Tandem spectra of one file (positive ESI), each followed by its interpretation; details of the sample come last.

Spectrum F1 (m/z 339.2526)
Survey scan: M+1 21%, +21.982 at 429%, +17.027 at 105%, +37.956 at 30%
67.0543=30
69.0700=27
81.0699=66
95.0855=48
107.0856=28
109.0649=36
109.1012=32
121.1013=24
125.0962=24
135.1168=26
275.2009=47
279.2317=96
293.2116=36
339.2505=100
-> Neutral losses: C2H6O to 293.2116, C2H4O2 to 279.2317. Small ions: 135.1168 C10H15+, 125.0962 C8H13O+, 121.1013 C9H13+, 109.1012 C8H13+, 109.0649 C7H9O+, 107.0856 C8H11+, 95.0855 C7H11+, 81.0699 C6H9+, 69.0700 C5H9+, 67.0543 C5H7+. No formula scored well. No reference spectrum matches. Elutes at 4.5 min. CE 30.

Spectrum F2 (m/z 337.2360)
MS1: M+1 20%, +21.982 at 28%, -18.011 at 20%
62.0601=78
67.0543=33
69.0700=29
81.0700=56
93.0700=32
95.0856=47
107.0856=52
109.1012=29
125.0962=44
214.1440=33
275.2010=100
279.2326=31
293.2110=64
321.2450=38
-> Best ion formula, uncertain: C20H33O4+. Elutes at 4.4 min. CE 30.
Peaks: 293.2110 C18H29O3+ loss of C2H4O; 279.2326 C18H31O2+ loss of C2H2O2; 275.2010 C18H27O2+ loss of C2H6O2; 125.0962 C8H13O+; 109.1012 C8H13+; 107.0856 C8H11+; 95.0856 C7H11+; 93.0700 C7H9+; 81.0700 C6H9+; 69.0700 C5H9+; 67.0543 C5H7+

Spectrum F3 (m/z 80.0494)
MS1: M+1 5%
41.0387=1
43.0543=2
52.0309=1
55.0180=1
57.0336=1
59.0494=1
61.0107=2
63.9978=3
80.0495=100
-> Best ion formula, uncertain: C5H6N+. Elutes at 4.4 min. CE 30.

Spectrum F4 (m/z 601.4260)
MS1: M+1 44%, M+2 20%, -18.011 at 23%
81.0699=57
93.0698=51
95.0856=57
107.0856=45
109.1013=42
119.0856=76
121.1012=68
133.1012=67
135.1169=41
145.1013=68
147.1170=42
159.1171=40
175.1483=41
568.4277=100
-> The ion is C40H57O4+. Class: Prenol lipids. Elutes at 4.6 min. CE 30.
Peaks: 175.1483 C13H19+; 159.1171 C12H15+; 147.1170 C11H15+; 145.1013 C11H13+; 135.1169 C10H15+; 133.1012 C10H13+; 121.1012 C9H13+; 119.0856 C9H11+; 109.1013 C8H13+; 107.0856 C8H11+; 95.0856 C7H11+; 93.0698 C7H9+; 81.0699 C6H9+

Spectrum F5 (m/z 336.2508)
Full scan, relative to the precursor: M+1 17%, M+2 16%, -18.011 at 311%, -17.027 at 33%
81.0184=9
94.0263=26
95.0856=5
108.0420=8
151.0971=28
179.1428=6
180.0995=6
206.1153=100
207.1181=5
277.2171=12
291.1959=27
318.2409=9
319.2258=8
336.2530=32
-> Best ion formula, uncertain: C18H35NNaO3+. This ion alone may not settle the call. Elutes at 4.6 min. CE 30.
Peaks: 336.2530 C18H35NNaO3+ precursor; 318.2409 C18H33NNaO2+ loss of H2O; 277.2171 C18H29O2+ loss of H6NNaO; 206.1153 C10H17NNaO2+ loss of C8H18O; 180.0995 C8H15NNaO2+ loss of C10H20O; 179.1428 C12H19O+ loss of C6H16NNaO2; 108.0420 C4H7NNaO+; 95.0856 C7H11+; 94.0263 C3H5NNaO+

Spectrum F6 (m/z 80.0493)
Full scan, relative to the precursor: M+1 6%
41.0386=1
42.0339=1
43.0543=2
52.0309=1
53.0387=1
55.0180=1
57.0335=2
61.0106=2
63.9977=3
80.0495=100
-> Best ion formula, uncertain: C5H6N+. Elutes at 4.6 min. CE 30.

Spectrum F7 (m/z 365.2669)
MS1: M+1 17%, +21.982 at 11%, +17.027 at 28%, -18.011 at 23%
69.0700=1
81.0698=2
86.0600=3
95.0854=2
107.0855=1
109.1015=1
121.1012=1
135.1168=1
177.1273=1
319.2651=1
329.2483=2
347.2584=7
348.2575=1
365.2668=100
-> C22H37O4+; most likely C22H36O4 as [M+H]+. No structure assigned. Elutes at 4.5 min. CE 30.
Peaks: 365.2668 C22H37O4+ precursor; 347.2584 C22H35O3+ loss of H2O; 329.2483 C22H33O2+ loss of 2 H2O; 177.1273 C12H17O+ loss of C10H20O3; 135.1168 C10H15+; 121.1012 C9H13+; 109.1015 C8H13+; 107.0855 C8H11+; 95.0854 C7H11+; 81.0698 C6H9+; 69.0700 C5H9+

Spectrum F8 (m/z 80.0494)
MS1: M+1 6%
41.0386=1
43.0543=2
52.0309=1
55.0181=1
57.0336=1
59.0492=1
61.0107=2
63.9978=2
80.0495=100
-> Best ion formula, uncertain: C5H6N+. Elutes at 4.5 min. CE 30.

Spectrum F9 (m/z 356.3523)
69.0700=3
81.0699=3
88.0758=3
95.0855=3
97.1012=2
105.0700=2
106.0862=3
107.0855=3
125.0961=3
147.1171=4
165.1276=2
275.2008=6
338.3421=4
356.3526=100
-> Best ion formula, uncertain: C22H46NO2+. This scan alone may not settle the call. The spectrum may be mixed. Elutes at 4.5 min. CE 30.
Peaks: 356.3526 C22H46NO2+ precursor; 338.3421 C22H44NO+ loss of H2O; 165.1276 C11H17O+ loss of C11H29NO; 147.1171 C11H15+; 125.0961 C8H13O+; 107.0855 C8H11+; 106.0862 C4H12NO2+; 105.0700 C8H9+; 97.1012 C7H13+; 95.0855 C7H11+; 88.0758 C4H10NO+; 81.0699 C6H9+; 69.0700 C5H9+

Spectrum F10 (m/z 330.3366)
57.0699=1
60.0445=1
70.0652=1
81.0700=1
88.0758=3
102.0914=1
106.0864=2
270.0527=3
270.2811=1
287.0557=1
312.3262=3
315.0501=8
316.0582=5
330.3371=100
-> The ion is C20H44NO2+. The spectrum may be mixed. Elutes at 4.5 min. CE 30.

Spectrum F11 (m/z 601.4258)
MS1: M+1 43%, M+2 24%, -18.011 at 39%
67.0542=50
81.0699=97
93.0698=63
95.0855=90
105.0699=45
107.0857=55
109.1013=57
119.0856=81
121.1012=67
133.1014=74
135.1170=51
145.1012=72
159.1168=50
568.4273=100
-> The ion is C40H57O4+. Class: Prenol lipids. Elutes at 4.7 min. CE 30.
Peaks: 159.1168 C12H15+; 145.1012 C11H13+; 135.1170 C10H15+; 133.1014 C10H13+; 121.1012 C9H13+; 119.0856 C9H11+; 109.1013 C8H13+; 107.0857 C8H11+; 105.0699 C8H9+; 95.0855 C7H11+; 93.0698 C7H9+; 81.0699 C6H9+; 67.0542 C5H7+

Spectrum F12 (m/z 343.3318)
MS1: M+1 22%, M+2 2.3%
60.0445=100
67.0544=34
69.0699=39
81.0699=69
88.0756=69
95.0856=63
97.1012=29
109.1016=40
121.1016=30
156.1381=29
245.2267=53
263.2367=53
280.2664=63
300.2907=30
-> Ranked ion formulas (unconfirmed): C20H43N2O2+ (score 0.65, explains 78%). Top candidate: [M+H]+ of C20H42N2O2. Under C20H43N2O2+: main product ions: 300.2907 C18H38NO2+, 156.1381 C9H18NO+, 121.1016 C9H13+, 109.1016 C8H13+, 97.1012 C7H13+, 95.0856 C7H11+, 88.0756 C4H10NO+, 81.0699 C6H9+, 69.0699 C5H9+, 67.0544 C5H7+, 60.0445 C2H6NO+. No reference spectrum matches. Elutes at 4.7 min. CE 30.

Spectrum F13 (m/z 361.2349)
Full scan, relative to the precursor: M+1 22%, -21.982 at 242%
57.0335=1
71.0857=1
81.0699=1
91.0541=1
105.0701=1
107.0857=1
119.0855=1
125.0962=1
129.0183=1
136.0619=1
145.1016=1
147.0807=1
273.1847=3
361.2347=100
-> The ion is C20H34NaO4+. This scan alone may not settle the call. Elutes at 4.7 min. CE 30.
Peaks: 361.2347 C20H34NaO4+ precursor; 273.1847 C18H25O2+ loss of C2H9NaO2; 147.0807 C10H11O+; 145.1016 C11H13+; 129.0183 C5H5O4+; 125.0962 C8H13O+; 119.0855 C9H11+; 107.0857 C8H11+; 105.0701 C8H9+; 91.0541 C7H7+; 81.0699 C6H9+; 71.0857 C5H11+; 57.0335 C3H5O+

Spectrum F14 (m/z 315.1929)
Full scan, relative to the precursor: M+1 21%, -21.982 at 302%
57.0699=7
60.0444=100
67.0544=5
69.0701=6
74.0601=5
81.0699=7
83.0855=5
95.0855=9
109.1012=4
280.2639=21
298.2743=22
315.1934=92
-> The ion is C18H28NaO3+. This ion alone may not settle the call. Elutes at 4.5 min. CE 30.

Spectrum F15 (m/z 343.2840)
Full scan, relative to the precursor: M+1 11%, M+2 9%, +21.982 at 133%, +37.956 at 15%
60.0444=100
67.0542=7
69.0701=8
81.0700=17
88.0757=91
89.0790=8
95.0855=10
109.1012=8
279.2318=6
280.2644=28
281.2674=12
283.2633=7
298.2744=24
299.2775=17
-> The ion is C20H39O4+. This ion alone may not settle the call. Some main peaks are unassigned, so the spectrum may be mixed. Elutes at 4.5 min. CE 30.

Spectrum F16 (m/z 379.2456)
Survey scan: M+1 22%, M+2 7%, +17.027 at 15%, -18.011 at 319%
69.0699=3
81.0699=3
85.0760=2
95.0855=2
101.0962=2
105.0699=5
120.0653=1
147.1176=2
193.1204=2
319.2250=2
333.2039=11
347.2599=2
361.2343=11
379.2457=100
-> Best ion formula, uncertain: C20H36NaO5+. Elutes at 4.5 min. CE 30.
Peaks: 379.2457 C20H36NaO5+ precursor; 361.2343 C20H34NaO4+ loss of H2O; 333.2039 C18H30NaO4+ loss of C2H6O; 319.2250 C18H32NaO3+ loss of C2H4O2; 193.1204 C10H18NaO2+ loss of C10H18O3; 147.1176 C11H15+; 105.0699 C8H9+; 101.0962 C6H13O+; 95.0855 C7H11+; 81.0699 C6H9+; 69.0699 C5H9+

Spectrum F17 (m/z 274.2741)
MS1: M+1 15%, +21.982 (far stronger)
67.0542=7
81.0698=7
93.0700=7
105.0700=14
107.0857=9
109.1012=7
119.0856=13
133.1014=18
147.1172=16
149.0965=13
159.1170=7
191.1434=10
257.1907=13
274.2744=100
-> C16H36NO2+; most likely C16H32O2 as [M+NH4]+. No structure assigned. Elutes at 4.5 min. CE 30.

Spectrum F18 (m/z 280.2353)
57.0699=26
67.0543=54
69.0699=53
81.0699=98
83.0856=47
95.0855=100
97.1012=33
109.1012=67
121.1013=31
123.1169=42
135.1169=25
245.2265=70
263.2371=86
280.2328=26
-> The ion is C18H31O2+. Class: Fatty Acyls. What was isolated is the M+1 isotope of that ion. The spectrum may be mixed. Elutes at 4.7 min. CE 30.

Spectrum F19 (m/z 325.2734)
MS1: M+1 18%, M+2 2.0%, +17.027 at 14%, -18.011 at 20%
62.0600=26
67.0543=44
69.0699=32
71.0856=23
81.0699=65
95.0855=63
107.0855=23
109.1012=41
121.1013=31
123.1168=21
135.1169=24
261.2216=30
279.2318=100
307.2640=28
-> C20H37O3+; most likely C20H36O3 as [M+H]+. No structure assigned. Class: Fatty Acyls. Elutes at 4.7 min. CE 30.
Peaks: 307.2640 C20H35O2+ loss of H2O; 279.2318 C18H31O2+ loss of C2H6O; 261.2216 C18H29O+ loss of C2H8O2; 135.1169 C10H15+ loss of C10H22O3; 123.1168 C9H15+; 121.1013 C9H13+; 109.1012 C8H13+; 107.0855 C8H11+; 95.0855 C7H11+; 81.0699 C6H9+; 71.0856 C5H11+; 69.0699 C5H9+; 67.0543 C5H7+

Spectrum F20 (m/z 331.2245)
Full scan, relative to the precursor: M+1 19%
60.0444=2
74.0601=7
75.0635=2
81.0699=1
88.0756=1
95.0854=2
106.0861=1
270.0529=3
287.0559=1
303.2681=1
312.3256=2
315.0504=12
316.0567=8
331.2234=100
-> The ion is C19H32NaO3+. This ion alone may not settle the call. Elutes at 4.7 min. CE 30.

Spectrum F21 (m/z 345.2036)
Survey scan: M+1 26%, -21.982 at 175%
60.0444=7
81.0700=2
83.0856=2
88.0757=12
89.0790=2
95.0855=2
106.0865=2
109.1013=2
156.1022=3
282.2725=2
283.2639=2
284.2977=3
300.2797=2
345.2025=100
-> Small ions: 156.1022 C8H14NO2+, 109.1013 C8H13+, 106.0865 C4H12NO2+, 95.0855 C7H11+, 88.0757 C4H10NO+, 83.0856 C6H11+, 81.0700 C6H9+, 60.0444 C2H6NO+. No formula scored well. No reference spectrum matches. Elutes at 4.5 min. CE 30.

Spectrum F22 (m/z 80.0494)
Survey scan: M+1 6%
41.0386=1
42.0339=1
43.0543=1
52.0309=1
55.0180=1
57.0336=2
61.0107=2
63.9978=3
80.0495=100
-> Best ion formula, uncertain: C5H6N+. Elutes at 4.7 min. CE 30.

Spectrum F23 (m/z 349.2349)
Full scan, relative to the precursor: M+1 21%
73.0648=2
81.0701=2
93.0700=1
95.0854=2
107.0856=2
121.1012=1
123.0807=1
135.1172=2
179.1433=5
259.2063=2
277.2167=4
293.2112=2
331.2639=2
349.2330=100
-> Best ion formula, uncertain: C19H34NaO4+. This ion alone may not settle the call. Elutes at 4.6 min. CE 30.
Peaks: 349.2330 C19H34NaO4+ precursor; 293.2112 C18H29O3+ loss of CH5NaO; 277.2167 C18H29O2+ loss of CH5NaO2; 259.2063 C18H27O+ loss of CH7NaO3; 179.1433 C12H19O+ loss of C7H15NaO3; 135.1172 C10H15+; 123.0807 C8H11O+; 121.1012 C9H13+; 107.0856 C8H11+; 95.0854 C7H11+; 93.0700 C7H9+; 81.0701 C6H9+; 73.0648 C4H9O+

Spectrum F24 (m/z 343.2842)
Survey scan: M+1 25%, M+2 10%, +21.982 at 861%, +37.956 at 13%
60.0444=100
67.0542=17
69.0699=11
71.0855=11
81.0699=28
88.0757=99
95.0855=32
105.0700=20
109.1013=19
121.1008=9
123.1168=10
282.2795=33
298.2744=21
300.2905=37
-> The ion is C20H39O4+. Some main peaks are unassigned, so the spectrum may be mixed. Elutes at 4.6 min. CE 30.

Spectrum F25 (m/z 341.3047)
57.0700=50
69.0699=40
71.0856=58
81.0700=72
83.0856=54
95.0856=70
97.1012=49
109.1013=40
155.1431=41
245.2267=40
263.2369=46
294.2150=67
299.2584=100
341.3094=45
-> C21H41O3+; most likely C21H40O3 as [M+H]+. No structure assigned. The spectrum may be mixed. Elutes at 4.7 min. CE 30.
Peaks: 299.2584 C18H35O3+ loss of C3H6; 263.2369 C18H31O+ loss of C3H10O2; 245.2267 C18H29+ loss of C3H12O3; 155.1431 C10H19O+ loss of C11H22O2; 109.1013 C8H13+; 97.1012 C7H13+; 95.0856 C7H11+; 83.0856 C6H11+; 81.0700 C6H9+; 71.0856 C5H11+; 69.0699 C5H9+; 57.0700 C4H9+

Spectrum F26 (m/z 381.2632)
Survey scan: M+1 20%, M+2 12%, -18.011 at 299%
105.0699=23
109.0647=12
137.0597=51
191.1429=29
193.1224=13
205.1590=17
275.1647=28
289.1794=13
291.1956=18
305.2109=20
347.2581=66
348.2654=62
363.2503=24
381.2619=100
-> Best ion formula, uncertain: C22H37O5+. This ion alone may not settle the call. Elutes at 4.6 min. CE 30.
Peaks: 381.2619 C22H37O5+ precursor; 305.2109 C19H29O3+ loss of C3H8O2; 291.1956 C18H27O3+ loss of C4H10O2; 205.1590 C14H21O+ loss of C8H16O4; 193.1224 C12H17O2+ loss of C10H20O3; 191.1429 C13H19O+ loss of C9H18O4; 137.0597 C8H9O2+; 109.0647 C7H9O+; 105.0699 C8H9+

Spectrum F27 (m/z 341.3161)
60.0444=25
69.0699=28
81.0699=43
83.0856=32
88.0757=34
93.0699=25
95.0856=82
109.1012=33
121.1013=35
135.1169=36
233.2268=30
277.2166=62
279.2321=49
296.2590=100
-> Best ion formula, uncertain: C20H41N2O2+. This scan alone may not settle the call. The spectrum may be mixed. Elutes at 4.6 min. CE 30.
Peaks: 296.2590 C18H34NO2+ loss of C2H7N; 233.2268 C17H29+ loss of C3H12N2O2; 135.1169 C10H15+; 121.1013 C9H13+; 109.1012 C8H13+; 95.0856 C7H11+; 93.0699 C7H9+; 88.0757 C4H10NO+; 83.0856 C6H11+; 81.0699 C6H9+; 69.0699 C5H9+; 60.0444 C2H6NO+

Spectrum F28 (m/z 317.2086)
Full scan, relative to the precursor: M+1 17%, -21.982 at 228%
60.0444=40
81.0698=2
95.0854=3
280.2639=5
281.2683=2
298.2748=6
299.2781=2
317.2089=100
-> The ion is C18H30NaO3+. This ion alone may not settle the call. Elutes at 4.7 min. CE 30.

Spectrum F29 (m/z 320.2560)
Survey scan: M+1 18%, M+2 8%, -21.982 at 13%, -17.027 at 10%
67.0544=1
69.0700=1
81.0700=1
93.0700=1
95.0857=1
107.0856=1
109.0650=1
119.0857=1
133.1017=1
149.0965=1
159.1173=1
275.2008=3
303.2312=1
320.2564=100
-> Small ions: 119.0857 C9H11+, 109.0650 C7H9O+, 107.0856 C8H11+, 95.0857 C7H11+, 93.0700 C7H9+, 81.0700 C6H9+, 69.0700 C5H9+, 67.0544 C5H7+. No formula scored well. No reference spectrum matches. Elutes at 4.4 min. CE 30.

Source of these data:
Organism: Medicago sativa (alfalfa silage)
Acquired on: Thermo Orbitrap Exploris 120
Treatment: no inoculation (water spray control)
Material: alfalfa silage
Method: positive mode
Run details: factor: No inoculation; sample source: CK Silage; chromatography: Reversed phase; Phenomenex Kinetex HILIC (50 x 2.1 mm, 2.6 μm)
Data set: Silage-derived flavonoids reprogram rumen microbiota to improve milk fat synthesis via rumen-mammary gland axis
